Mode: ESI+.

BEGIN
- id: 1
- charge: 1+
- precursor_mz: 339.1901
196.097 ... 100 C10H14NO3+ loss of C7H13NO2
197.081 ... 18 C10H13O4+ loss of C7H14N2O
126.091 ... 15 C7H12NO+
197.100 ... 12
214.107 ... 11 C10H16NO4+ loss of C7H11NO
339.186 ... 10
182.081 ... 6 C9H12NO3+ loss of C8H15NO2
83.086 ... 5 C6H11+
181.097 ... 4 C9H13N2O2+ loss of C8H14O3
194.118 ... 4 C11H16NO2+ loss of C6H11NO3
225.121 ... 4
END
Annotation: Best ion formula, uncertain: C17H27N2O5+. A better scan would help confirm this. (p = 0.58). Observed at 2.3 min.

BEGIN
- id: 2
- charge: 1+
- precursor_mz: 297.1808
139.050 ... 100 C6H7N2O2+ loss of C9H18O2
297.181 ... 61 precursor
121.040 ... 8 C6H5N2O+ loss of C9H20O3
233.047 ... 7
81.070 ... 7 C6H9+
140.054 ... 6
215.036 ... 5
END
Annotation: Best ion formula, uncertain: C15H25N2O4+. This spectrum alone may not be enough to confirm it. (p = 0.62). Observed at 2.4 min.

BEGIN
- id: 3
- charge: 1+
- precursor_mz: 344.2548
86.097 ... 100 C5H12N+
185.165 ... 85 C10H21N2O+ loss of C7H13NO3
72.081 ... 46 C4H10N+
213.160 ... 31 C11H21N2O2+ loss of C6H13NO2
186.168 ... 10
245.186 ... 6 C12H25N2O3+ loss of C5H9NO
87.100 ... 5
214.163 ... 4
END
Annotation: [M+H]+ of C17H33N3O4; a weak lead is Val-Leu-Ile, CCC(C)C(NC(=O)C(CC(C)C)NC(=O)C(N)C(C)C)C(=O)O or something close to it. Class: Polypeptides. (p = 0.52). Observed at 2.4 min.
Ranked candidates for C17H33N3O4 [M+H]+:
- Val-Ile-Ile, CCC(C)C(NC(=O)C(NC(=O)C(N)C(C)C)C(C)CC)C(=O)O 6%
- Val-Ile-Leu, CCC(C)C(NC(=O)C(N)C(C)C)C(=O)NC(CC(C)C)C(=O)O 4%
- Val-Leu-Ile, CCC(C)C(NC(=O)C(CC(C)C)NC(=O)C(N)C(C)C)C(=O)O 3%
- not listed 87%

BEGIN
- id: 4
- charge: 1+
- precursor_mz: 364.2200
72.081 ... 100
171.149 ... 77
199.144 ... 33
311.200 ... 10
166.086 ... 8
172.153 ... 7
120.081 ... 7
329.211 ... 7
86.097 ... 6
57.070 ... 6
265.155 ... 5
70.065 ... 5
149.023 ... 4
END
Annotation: Small ions: 120.081 C8H10N+, 86.097 C5H12N+, 72.081 C4H10N+, 57.070 C4H9+. No confident formula. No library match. Observed at 2.4 min.

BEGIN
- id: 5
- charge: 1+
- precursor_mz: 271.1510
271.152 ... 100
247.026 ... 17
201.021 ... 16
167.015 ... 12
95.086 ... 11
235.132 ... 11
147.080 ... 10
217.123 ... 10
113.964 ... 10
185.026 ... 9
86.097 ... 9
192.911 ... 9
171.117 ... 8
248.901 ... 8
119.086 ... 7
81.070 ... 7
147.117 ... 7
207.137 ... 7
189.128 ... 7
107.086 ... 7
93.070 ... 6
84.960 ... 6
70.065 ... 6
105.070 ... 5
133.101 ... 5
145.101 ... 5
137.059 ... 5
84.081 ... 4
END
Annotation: Small ions: 171.117 C13H15+, 147.117 C11H15+, 145.101 C11H13+, 133.101 C10H13+, 119.086 C9H11+, 107.086 C8H11+, 105.070 C8H9+, 95.086 C7H11+, 93.070 C7H9+, 84.081 C5H10N+, 81.070 C6H9+, 70.065 C4H8N+. Often a marker: 84.081 (lysine or pipecolate immonium), 70.065 (proline immonium); isomers are possible. No confident formula. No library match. Observed at 2.4 min.

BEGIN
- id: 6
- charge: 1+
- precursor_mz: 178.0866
132.081 ... 100 C9H10N+ loss of CH2O2
119.049 ... 26 C8H7O+ loss of C2H5NO
178.087 ... 17 precursor
58.066 ... 11 C3H8N+ loss of C7H4O2
133.084 ... 11
128.951 ... 9
91.054 ... 7 C7H7+ loss of C3H5NO2
146.961 ... 6
END
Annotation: C10H12NO2+; most likely C10H11NO2 as [M+H]+. No structure assigned. A better scan would help confirm this. (p = 0.79). Observed at 2.4 min.

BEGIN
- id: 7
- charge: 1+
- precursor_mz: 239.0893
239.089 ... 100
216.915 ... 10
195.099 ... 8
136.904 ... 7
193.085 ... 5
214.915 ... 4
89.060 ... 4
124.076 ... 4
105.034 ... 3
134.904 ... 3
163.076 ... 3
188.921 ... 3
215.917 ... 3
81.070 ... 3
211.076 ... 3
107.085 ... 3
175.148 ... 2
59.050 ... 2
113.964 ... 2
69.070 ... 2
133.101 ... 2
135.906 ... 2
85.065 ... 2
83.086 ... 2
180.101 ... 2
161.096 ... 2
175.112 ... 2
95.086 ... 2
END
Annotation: Neutral losses: CO2 to 195.099. Small ions: 107.085 C8H11+, 95.086 C7H11+, 89.060 C4H9O2+, 83.086 C6H11+, 81.070 C6H9+, 69.070 C5H9+, 59.050 C3H7O+. Often a marker: 89.060 (polyethylene glycol unit); isomers are possible. No confident formula. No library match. Observed at 2.4 min.

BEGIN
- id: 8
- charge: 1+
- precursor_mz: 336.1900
86.097 ... 100 C5H12N+
120.081 ... 36 C8H10N+
166.086 ... 23 C9H12NO2+ loss of C8H14N2O2
177.103 ... 22 C10H13N2O+ loss of C7H13NO3
247.086 ... 18
171.113 ... 13 C8H15N2O2+ loss of C9H11NO2
223.108 ... 13 C11H15N2O3+ loss of C6H11NO
129.102 ... 11 C6H13N2O+
70.065 ... 10 C4H8N+
72.081 ... 7 C4H10N+
84.081 ... 7 C5H10N+
210.112 ... 6 C11H16NO3+ loss of C6H10N2O
143.118 ... 6 C7H15N2O+ loss of C10H11NO3
69.070 ... 6 C5H9+
214.108 ... 6 C10H16NO4+ loss of C7H10N2
119.086 ... 6 C9H11+
124.076 ... 5 C7H10NO+
136.075 ... 5 C8H10NO+
81.070 ... 5 C6H9+
132.102 ... 5 C6H14NO2+
271.205 ... 5
196.096 ... 5 C10H14NO3+ loss of C7H12N2O
145.101 ... 5 C11H13+ loss of C6H13N3O4
95.085 ... 4 C7H11+
159.117 ... 4 C12H15+ loss of C5H11N3O4
87.100 ... 4
319.158 ... 4
319.108 ... 4
END
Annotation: [M+H]+ of C17H25N3O4; a weak lead is Ile-Gly-Phe, CCC(C)C(N)C(=O)NCC(=O)NC(Cc1ccccc1)C(=O)O or something close to it. Class: Polypeptides. (p = 0.56). Observed at 2.4 min.
Ranked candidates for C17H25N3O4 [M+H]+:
- Ile-Gly-Phe, CCC(C)C(N)C(=O)NCC(=O)NC(Cc1ccccc1)C(=O)O 56%
- Leu-Gly-Phe, CC(C)CC(N)C(=O)NCC(=O)NC(Cc1ccccc1)C(=O)O 15%
- not listed 29%

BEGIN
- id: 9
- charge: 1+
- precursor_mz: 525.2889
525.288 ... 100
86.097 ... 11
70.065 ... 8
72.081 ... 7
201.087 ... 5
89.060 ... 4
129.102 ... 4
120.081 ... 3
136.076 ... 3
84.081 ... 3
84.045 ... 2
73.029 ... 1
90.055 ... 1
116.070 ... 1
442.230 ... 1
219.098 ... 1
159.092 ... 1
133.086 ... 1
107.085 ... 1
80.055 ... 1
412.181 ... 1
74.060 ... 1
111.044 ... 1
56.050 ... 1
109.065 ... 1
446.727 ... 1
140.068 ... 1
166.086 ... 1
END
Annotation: Small ions: 120.081 C8H10N+, 116.070 C5H10NO2+, 107.085 C8H11+, 90.055 C3H8NO2+, 89.060 C4H9O2+, 86.097 C5H12N+, 84.081 C5H10N+, 84.045 C4H6NO+, 74.060 C3H8NO+, 73.029 C3H5O2+, 72.081 C4H10N+, 70.065 C4H8N+, 56.050 C3H6N+. Often a marker: 120.081 (phenylalanine immonium), 89.060 (polyethylene glycol unit), 86.097 (leucine or isoleucine immonium); isomers are possible. No confident formula. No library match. Observed at 2.4 min.

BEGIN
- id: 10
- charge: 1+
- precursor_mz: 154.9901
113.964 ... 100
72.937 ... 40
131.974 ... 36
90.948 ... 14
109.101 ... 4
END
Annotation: Likely inorganic or metal-containing ion. (p = 0.80). Observed at 2.4 min.

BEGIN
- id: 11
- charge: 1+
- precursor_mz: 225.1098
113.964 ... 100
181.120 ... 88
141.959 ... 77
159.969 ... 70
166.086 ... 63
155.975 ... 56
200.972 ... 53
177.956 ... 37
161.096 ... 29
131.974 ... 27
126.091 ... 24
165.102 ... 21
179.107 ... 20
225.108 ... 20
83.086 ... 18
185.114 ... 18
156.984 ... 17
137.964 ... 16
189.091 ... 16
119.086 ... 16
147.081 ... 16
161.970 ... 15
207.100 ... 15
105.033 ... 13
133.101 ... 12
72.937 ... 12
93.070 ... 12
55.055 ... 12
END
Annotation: Best ion formula, uncertain: C10H18NaO4+. This spectrum alone may not be enough to confirm it. Some main peaks are unassigned, so the spectrum may be mixed. Observed at 2.4 min.

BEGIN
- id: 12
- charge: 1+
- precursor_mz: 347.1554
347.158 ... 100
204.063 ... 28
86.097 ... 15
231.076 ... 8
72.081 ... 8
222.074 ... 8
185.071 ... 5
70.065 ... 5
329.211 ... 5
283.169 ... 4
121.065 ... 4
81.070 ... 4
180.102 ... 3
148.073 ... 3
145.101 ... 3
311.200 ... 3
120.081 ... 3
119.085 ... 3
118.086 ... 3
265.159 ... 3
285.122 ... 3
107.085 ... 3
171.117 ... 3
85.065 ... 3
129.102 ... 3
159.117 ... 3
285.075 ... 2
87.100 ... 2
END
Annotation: Small ions: 159.117 C12H15+, 145.101 C11H13+, 120.081 C8H10N+, 119.085 C9H11+, 118.086 C5H12NO2+, 107.085 C8H11+, 86.097 C5H12N+, 81.070 C6H9+, 72.081 C4H10N+, 70.065 C4H8N+. Often a marker: 86.097 (leucine or isoleucine immonium), 70.065 (proline immonium); isomers are possible. No confident formula. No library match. Observed at 2.4 min.

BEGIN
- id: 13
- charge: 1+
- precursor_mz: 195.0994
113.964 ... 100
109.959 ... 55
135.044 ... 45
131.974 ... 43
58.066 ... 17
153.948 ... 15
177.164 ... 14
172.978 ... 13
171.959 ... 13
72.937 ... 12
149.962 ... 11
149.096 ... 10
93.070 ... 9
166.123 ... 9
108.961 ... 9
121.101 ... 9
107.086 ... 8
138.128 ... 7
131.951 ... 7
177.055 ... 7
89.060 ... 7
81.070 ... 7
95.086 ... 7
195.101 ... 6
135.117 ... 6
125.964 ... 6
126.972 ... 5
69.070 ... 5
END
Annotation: Best ion formula, uncertain: C9H16NaO3+. May be an in-source fragment. Some main peaks are unassigned, so the spectrum may be mixed. Observed at 2.4 min.

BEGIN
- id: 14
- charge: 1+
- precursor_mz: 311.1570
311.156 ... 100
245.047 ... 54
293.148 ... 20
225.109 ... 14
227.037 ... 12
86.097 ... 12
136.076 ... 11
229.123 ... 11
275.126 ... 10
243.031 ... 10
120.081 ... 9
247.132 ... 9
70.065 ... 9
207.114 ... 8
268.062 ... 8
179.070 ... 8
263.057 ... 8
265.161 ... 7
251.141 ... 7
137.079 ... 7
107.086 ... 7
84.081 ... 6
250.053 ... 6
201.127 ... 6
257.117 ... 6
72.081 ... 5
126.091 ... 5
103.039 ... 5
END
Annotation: Small ions: 120.081 C8H10N+, 107.086 C8H11+, 103.039 C4H7O3+, 86.097 C5H12N+, 84.081 C5H10N+, 72.081 C4H10N+, 70.065 C4H8N+. Often a marker: 120.081 (phenylalanine immonium), 86.097 (leucine or isoleucine immonium), 70.065 (proline immonium); isomers are possible. No confident formula. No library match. Observed at 2.4 min.

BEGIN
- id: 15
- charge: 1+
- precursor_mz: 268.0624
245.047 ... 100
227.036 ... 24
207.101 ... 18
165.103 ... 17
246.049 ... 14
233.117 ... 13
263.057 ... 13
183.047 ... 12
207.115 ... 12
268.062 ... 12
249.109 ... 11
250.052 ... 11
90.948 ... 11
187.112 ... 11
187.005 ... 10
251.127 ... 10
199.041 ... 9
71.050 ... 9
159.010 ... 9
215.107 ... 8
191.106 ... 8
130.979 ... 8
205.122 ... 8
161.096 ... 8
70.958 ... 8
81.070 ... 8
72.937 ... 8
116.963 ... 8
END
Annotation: Likely metal adduct ion. (p = 0.61). Observed at 2.4 min.

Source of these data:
Sample origin: Rattus norvegicus
Acquired on: Q Exactive
This injection: material: feces
Project: ONR RatStudy
